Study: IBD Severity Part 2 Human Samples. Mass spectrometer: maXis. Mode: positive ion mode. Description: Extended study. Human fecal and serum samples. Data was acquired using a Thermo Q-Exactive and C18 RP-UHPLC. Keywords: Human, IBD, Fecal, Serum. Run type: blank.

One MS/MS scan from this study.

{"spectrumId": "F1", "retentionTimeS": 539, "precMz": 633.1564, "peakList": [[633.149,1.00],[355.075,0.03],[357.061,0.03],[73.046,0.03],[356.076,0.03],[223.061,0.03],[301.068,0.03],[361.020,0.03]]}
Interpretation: Likely siloxane background ion.
